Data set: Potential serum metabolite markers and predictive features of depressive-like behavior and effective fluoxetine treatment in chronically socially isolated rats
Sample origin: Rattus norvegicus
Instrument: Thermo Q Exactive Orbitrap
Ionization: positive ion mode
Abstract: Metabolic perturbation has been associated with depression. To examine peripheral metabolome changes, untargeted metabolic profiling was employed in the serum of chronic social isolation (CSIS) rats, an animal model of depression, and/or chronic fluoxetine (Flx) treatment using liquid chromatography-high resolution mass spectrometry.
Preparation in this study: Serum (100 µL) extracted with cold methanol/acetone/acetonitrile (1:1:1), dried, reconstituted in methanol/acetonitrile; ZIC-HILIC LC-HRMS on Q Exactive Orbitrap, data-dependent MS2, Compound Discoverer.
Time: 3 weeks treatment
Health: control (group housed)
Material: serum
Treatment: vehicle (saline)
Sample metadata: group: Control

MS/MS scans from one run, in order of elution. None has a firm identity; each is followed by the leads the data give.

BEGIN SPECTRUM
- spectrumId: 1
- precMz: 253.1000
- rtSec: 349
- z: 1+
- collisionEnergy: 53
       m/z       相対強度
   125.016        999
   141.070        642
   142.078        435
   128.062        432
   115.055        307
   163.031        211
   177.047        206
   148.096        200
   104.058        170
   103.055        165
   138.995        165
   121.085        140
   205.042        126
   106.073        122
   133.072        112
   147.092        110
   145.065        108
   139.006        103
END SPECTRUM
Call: Ion C12H17N2O2S+, likely [M+H]+ of C12H16N2O2S; structure open. Likely class: Benzene and substituted derivatives. This scan alone may not settle the call.
Fragment ions: 103.055: C8H7+; 115.055: C9H7+; 128.062: C10H8+•; 141.070: C11H9+; 142.078: C11H10+•; 145.065: C10H9O+; 147.092: C9H11N2+

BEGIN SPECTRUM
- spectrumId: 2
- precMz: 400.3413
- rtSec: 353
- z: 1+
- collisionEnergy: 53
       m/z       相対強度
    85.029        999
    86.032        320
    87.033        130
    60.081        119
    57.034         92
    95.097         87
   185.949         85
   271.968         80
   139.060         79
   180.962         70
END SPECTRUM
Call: Tentative composition C23H46NO4+. This scan alone may not settle the call.
Fragment ions: 57.034: C3H5O+; 60.081: C3H10N+; 85.029: C4H5O2+
Ranked candidates for C23H46NO4 [M]+: CCCCCCCCCCCCCCOC(=O)CC(C[N+](C)(C)C)OC(C)=O (in silico) 11%; not listed 89%

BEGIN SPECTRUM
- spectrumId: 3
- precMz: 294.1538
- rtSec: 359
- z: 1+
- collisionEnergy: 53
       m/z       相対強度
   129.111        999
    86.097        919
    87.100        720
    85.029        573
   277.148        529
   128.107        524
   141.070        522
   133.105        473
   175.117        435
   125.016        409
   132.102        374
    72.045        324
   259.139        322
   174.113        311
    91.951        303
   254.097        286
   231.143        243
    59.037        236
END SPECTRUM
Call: Ion C12H24NO7+, likely [M+H]+ of C12H23NO7; structure open.

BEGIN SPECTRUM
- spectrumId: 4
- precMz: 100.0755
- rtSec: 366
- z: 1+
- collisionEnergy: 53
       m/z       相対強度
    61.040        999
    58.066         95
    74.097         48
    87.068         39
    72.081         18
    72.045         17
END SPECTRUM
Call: Composition C5H10NO+; not identified further. Some main peaks are unassigned, so the spectrum may be mixed.

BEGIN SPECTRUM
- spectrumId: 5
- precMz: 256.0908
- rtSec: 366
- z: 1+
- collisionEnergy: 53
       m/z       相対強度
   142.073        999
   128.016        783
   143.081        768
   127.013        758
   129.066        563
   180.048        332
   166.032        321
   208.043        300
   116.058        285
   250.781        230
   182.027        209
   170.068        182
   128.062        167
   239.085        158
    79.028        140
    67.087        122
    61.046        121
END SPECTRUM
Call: Tentative composition C13H17ClNO2+. The selected precursor is its M+2 isotope peak.

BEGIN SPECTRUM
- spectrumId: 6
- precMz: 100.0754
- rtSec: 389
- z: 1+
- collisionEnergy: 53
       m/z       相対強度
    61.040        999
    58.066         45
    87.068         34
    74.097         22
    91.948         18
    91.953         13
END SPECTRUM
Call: Tentative composition C5H10NO+. This scan alone may not settle the call. Some main peaks are unassigned, so the spectrum may be mixed.

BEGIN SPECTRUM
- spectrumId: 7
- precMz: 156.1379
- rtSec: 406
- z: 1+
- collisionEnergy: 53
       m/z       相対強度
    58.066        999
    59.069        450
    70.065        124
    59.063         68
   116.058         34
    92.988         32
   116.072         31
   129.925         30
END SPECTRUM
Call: Likely Triacetonamine, CC1(C)CC(=O)CC(C)(C)N1 (C9H17NO, [M+H]+).
Fragment ions: 58.066: C3H8N+ (C6H10O lost); 70.065: C4H8N+ (C5H10O lost)
Ranked candidates for C9H17NO [M+H]+: Triacetonamine, CC1(C)CC(=O)CC(C)(C)N1 86%; not listed 14%

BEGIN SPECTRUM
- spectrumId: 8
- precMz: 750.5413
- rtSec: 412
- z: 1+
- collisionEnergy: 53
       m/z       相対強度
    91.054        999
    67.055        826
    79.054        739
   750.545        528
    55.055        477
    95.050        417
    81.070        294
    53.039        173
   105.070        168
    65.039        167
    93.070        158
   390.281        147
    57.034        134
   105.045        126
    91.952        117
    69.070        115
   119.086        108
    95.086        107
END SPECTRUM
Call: Tentatively the lipid PE O-38:6 (C43H76NO7P, [M+H]+).
Fragment ions: 53.039: C4H5+; 55.055: C4H7+; 57.034: C3H5O+; 65.039: C5H5+; 67.055: C5H7+; 69.070: C5H9+; 79.054: C6H7+; 81.070: C6H9+; 91.054: C7H7+; 93.070: C7H9+; 95.050: C6H7O+; 95.086: C7H11+; 105.070: C8H9+; 119.086: C9H11+; 390.281: C27H36NO+; 750.545: precursor

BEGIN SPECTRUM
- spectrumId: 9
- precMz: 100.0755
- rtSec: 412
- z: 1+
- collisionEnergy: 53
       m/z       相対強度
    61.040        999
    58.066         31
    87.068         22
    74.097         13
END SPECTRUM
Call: Tentative composition C5H10NO+. Some main peaks are unassigned, so the spectrum may be mixed.

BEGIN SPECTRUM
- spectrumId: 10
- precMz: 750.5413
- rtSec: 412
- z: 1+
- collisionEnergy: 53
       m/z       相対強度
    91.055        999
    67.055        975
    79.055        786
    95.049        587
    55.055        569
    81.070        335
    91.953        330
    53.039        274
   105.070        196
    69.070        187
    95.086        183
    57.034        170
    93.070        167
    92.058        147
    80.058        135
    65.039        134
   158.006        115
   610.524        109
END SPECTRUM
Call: Tentative composition C43H77NO7P+.
Fragment ions: 53.039: C4H5+; 55.055: C4H7+; 57.034: C3H5O+; 65.039: C5H5+; 67.055: C5H7+; 69.070: C5H9+; 79.055: C6H7+; 81.070: C6H9+; 91.055: C7H7+; 93.070: C7H9+; 95.049: C6H7O+; 95.086: C7H11+; 105.070: C8H9+

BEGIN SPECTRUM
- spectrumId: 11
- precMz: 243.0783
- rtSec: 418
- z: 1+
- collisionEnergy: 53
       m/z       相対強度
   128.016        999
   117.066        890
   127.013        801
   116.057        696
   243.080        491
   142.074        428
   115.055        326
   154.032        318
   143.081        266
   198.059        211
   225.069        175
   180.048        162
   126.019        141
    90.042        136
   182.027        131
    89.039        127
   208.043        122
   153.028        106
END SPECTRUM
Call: Precursor loses H2O to 225.069, H2O + NH3 to 208.043, CH3NO to 198.059.

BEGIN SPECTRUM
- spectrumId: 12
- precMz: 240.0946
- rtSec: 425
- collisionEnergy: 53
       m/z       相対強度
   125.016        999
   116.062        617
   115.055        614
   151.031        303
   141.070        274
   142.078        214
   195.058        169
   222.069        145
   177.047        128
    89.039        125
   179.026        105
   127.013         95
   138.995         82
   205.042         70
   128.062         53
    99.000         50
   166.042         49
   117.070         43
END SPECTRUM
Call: Unassigned. The spectrum may be mixed.

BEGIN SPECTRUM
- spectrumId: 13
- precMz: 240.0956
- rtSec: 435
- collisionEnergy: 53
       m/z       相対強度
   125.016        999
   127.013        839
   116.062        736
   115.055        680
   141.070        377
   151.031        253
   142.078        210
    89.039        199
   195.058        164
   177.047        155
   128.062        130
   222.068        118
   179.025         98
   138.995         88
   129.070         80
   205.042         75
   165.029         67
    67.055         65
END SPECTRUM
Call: Likely Ketamine, CNC1(c2ccccc2Cl)CCCCC1=O (C13H16ClNO, [M+H]+). Likely class: Benzene and substituted derivatives. The selected precursor is its M+2 isotope peak. The spectrum may be mixed.

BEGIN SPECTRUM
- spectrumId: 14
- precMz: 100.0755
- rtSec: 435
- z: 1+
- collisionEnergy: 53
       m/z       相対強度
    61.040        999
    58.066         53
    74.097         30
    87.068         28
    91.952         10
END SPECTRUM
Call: Tentative composition C5H10NO+. This scan alone may not settle the call. Some main peaks are unassigned, so the spectrum may be mixed.

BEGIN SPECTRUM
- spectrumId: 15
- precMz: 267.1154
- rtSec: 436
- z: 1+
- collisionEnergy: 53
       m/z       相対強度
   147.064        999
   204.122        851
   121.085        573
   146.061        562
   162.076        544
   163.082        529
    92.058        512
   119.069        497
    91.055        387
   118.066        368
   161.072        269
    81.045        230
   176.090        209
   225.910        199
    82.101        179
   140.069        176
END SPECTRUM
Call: Not annotated.
